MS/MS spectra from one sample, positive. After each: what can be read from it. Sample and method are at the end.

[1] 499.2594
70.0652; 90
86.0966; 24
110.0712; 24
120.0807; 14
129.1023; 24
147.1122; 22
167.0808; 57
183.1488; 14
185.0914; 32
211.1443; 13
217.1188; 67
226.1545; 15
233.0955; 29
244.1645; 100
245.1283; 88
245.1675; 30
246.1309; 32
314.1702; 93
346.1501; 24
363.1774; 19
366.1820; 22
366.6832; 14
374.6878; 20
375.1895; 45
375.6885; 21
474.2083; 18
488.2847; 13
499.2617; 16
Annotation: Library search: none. Formula: undetermined. By mass alone: 147.1122 C6H15N2O2+, 129.1023 C6H13N2O+, 110.0712 C5H8N3+, 86.0966 C5H12N+, 70.0652 C4H8N+. It comes off at 215 s.

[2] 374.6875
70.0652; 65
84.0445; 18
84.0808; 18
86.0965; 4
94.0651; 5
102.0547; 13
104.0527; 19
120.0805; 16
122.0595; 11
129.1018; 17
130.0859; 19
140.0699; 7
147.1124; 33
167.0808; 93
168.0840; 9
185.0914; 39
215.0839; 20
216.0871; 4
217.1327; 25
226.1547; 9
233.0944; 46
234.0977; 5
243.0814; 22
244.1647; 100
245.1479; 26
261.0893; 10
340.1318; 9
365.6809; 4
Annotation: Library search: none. Formula: undetermined. By mass alone: 147.1124 C6H15N2O2+, 120.0805 C8H10N+, 84.0808 C5H10N+, 84.0445 C4H6NO+, 70.0652 C4H8N+. It comes off at 216 s.

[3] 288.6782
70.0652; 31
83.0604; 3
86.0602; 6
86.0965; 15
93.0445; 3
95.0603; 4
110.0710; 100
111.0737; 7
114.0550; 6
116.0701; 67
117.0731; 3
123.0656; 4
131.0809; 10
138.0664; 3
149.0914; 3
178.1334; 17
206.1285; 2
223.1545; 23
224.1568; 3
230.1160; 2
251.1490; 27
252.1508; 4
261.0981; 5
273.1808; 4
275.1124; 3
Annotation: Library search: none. Formula: undetermined. By mass alone: 86.0965 C5H12N+, 86.0602 C4H8NO+, 70.0652 C4H8N+. It comes off at 217 s.

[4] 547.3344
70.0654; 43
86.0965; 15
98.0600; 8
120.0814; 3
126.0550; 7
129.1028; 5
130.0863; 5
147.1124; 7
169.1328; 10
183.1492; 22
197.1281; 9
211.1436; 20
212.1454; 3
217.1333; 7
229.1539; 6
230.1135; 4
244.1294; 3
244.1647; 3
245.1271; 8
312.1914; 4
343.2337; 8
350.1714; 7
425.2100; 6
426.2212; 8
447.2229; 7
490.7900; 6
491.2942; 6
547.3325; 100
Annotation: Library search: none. Formula: undetermined. By mass alone: 147.1124 C6H15N2O2+, 129.1028 C6H13N2O+, 126.0550 C6H8NO2+, 86.0965 C5H12N+, 70.0654 C4H8N+. It comes off at 225 s.

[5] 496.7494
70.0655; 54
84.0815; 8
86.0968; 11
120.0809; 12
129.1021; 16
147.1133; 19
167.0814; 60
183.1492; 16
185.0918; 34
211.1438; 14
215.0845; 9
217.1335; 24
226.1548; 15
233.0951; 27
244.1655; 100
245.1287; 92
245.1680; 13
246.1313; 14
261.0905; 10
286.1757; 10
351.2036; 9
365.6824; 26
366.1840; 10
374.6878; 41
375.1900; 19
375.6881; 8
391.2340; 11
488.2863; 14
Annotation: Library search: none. Formula: undetermined. By mass alone: 147.1133 C6H15N2O2+, 120.0809 C8H10N+, 86.0968 C5H12N+, 84.0815 C5H10N+, 70.0655 C4H8N+. It comes off at 227 s.

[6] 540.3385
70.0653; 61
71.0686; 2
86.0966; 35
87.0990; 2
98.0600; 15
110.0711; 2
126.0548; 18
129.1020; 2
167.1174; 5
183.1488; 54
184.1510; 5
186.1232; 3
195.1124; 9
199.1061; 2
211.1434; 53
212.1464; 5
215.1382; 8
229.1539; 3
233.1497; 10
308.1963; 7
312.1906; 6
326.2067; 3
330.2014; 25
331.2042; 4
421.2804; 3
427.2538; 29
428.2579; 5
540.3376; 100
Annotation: [M+H]+ of C26H45N5O7; a weak lead is CCC(C)C(N)C(=O)N1CCCC1C(=O)N1CCCC1C(=O)NC(CC(C)C)C(=O)NC(C(=O)O)C(C)O or something close to it. Class: Polypeptides. It comes off at 233 s.
Chance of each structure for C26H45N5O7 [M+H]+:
  CCC(C)C(N)C(=O)N1CCCC1C(=O)N1CCCC1C(=O)NC(CC(C)C)C(=O)NC(C(=O)O)C(C)O, p=0.28
  CCC(C)C(N)C(=O)N1CCCC1C(=O)N1CCCC1C(=O)NC(C(=O)NC(C(=O)O)C(C)O)C(C)CC (in silico), p=0.03
  CC(C)CC(N)C(=O)N1CCCC1C(=O)N1CCCC1C(=O)NC(CC(C)C)C(=O)NC(C(=O)O)C(C)O (in silico), p=0.03
  not listed, p=0.66

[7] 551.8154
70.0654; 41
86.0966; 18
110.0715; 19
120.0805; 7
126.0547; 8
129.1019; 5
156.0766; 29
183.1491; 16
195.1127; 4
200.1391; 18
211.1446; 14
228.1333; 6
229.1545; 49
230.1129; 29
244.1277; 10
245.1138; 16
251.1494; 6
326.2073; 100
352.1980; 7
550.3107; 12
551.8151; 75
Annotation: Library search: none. Formula: undetermined. By mass alone: 156.0766 C6H10N3O2+, 120.0805 C8H10N+, 110.0715 C5H8N3+, 86.0966 C5H12N+, 70.0654 C4H8N+. It comes off at 233 s.

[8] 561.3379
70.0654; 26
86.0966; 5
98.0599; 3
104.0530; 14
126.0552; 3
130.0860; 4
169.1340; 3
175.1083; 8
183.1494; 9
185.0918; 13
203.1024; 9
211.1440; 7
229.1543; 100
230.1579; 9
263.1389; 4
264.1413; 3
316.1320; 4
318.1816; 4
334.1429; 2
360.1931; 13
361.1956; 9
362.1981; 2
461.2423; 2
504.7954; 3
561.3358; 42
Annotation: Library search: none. Formula: undetermined. By mass alone: 86.0966 C5H12N+, 70.0654 C4H8N+. It comes off at 234 s.

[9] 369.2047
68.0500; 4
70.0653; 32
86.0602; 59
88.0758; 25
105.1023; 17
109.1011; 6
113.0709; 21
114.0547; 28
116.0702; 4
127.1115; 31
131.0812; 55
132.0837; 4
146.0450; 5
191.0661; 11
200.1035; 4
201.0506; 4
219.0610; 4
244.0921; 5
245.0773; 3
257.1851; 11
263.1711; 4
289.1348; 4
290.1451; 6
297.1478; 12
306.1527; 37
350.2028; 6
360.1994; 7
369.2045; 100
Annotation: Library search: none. Formula: undetermined. By mass alone: 131.0812 C5H11N2O2+, 114.0547 C5H8NO2+, 88.0758 C4H10NO+, 86.0602 C4H8NO+, 70.0653 C4H8N+. It comes off at 239 s.

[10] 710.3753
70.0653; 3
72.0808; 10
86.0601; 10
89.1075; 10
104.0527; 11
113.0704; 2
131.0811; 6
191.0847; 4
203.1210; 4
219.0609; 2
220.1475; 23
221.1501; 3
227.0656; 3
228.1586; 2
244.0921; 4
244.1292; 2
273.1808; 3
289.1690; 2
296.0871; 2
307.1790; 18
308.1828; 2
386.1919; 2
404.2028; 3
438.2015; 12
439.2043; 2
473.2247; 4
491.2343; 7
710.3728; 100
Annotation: Fragments: 438.2015 C16H32N5O7S+, 220.1475 C9H22N3OS+, 104.0527 C4H10NS+, 89.1075 C4H13N2+, 86.0601 C4H8NO+, 72.0808 C4H10N+. Ion C29H56N7O11S+, likely [M+H]+ of C29H55N7O11S; structure open. It comes off at 239 s.

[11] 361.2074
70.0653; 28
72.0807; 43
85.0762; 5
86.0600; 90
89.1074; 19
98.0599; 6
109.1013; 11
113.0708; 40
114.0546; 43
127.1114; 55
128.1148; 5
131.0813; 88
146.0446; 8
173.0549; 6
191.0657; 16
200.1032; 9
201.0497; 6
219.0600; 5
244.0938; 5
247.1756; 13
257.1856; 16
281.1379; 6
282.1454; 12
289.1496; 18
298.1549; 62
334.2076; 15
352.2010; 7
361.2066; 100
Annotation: Tentative composition C15H29N4O6+. The call may need more than this one scan. It comes off at 244 s.

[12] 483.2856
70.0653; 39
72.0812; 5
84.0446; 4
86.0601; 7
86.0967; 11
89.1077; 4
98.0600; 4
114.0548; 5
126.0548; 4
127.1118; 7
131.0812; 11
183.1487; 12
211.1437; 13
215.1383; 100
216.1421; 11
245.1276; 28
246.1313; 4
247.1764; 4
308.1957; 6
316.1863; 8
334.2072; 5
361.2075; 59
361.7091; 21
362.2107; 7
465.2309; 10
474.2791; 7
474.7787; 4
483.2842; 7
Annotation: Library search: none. Formula: undetermined. By mass alone: 131.0812 C5H11N2O2+, 127.1118 C8H15O+, 86.0967 C5H12N+, 86.0601 C4H8NO+, 70.0653 C4H8N+. It comes off at 244 s.

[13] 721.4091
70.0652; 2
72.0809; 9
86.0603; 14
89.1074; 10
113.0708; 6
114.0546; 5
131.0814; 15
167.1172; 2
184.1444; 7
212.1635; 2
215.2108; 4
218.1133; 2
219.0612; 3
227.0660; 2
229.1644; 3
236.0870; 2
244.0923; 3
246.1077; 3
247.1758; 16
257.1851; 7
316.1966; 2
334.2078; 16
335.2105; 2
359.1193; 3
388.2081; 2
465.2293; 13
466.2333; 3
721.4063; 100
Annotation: Peaks explained: 465.2293 C17H33N6O9+, 334.2078 C13H28N5O5+, 131.0814 C5H11N2O2+, 89.1074 C4H13N2+, 86.0603 C4H8NO+, 72.0809 C4H10N+. Tentative composition C30H57N8O12+. It comes off at 244 s.

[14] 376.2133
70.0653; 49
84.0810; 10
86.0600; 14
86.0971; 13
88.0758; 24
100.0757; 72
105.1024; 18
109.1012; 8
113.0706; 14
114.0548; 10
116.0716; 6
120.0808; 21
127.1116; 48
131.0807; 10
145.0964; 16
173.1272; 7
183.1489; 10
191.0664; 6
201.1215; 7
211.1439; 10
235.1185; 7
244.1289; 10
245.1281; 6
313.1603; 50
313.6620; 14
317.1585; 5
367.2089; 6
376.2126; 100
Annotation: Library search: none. Formula: undetermined. By mass alone: 120.0808 C8H10N+, 113.0706 C5H9N2O+, 105.1024 C4H13N2O+, 88.0758 C4H10NO+, 70.0653 C4H8N+. It comes off at 248 s.

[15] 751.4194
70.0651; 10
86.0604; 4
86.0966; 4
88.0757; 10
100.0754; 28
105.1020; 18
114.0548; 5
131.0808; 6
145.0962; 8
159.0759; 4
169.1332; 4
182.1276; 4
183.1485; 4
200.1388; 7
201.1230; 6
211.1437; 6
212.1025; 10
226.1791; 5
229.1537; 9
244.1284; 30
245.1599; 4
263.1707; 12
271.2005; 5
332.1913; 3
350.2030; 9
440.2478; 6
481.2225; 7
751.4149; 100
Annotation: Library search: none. Formula: undetermined. By mass alone: 114.0548 C5H8NO2+, 105.1020 C4H13N2O+, 88.0757 C4H10NO+, 86.0966 C5H12N+, 70.0651 C4H8N+. It comes off at 250 s.

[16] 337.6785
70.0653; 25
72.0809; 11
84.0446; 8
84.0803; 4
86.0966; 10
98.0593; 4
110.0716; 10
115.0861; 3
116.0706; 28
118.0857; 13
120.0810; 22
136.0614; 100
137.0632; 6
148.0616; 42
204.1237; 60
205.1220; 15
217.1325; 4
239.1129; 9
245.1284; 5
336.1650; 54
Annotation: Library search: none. Formula: undetermined. By mass alone: 120.0810 C8H10N+, 118.0857 C5H12NO2+, 116.0706 C5H10NO2+, 72.0809 C4H10N+, 70.0653 C4H8N+. It comes off at 250 s.

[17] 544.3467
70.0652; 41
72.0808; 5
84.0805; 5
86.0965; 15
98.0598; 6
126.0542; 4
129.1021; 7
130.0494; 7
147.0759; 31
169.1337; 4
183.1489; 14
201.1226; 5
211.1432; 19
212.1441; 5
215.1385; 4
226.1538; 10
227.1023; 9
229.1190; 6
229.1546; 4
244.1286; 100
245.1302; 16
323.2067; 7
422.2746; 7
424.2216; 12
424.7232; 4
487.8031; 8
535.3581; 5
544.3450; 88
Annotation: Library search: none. Formula: undetermined. By mass alone: 147.0759 C5H11N2O3+, 130.0494 C5H8NO3+, 86.0965 C5H12N+, 72.0808 C4H10N+, 70.0652 C4H8N+. It comes off at 251 s.

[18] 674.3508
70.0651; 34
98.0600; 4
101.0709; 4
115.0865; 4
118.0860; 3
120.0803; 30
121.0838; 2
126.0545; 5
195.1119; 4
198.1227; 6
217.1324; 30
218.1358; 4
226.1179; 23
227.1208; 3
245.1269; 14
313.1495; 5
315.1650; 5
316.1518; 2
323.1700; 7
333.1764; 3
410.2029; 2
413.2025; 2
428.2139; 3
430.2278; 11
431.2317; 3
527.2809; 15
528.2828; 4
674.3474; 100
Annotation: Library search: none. Formula: undetermined. By mass alone: 120.0803 C8H10N+, 118.0860 C5H12NO2+, 115.0865 C5H11N2O+, 101.0709 C4H9N2O+, 70.0651 C4H8N+. It comes off at 253 s.

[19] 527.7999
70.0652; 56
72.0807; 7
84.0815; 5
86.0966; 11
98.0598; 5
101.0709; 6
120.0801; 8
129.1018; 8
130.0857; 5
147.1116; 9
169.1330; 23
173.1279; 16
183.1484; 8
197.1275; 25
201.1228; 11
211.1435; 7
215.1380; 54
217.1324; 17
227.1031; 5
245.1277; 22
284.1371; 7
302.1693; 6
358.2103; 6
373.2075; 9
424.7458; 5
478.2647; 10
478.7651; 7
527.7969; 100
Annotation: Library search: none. Formula: undetermined. By mass alone: 120.0801 C8H10N+, 101.0709 C4H9N2O+, 86.0966 C5H12N+, 72.0807 C4H10N+, 70.0652 C4H8N+. It comes off at 254 s.

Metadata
Sample origin: Burkholderia
Acquired on: impact
Sample: time: 48 h; extract: solid-phase extraction; medium: LB
Data set: Burkholderia trimethoprim LB
Accession: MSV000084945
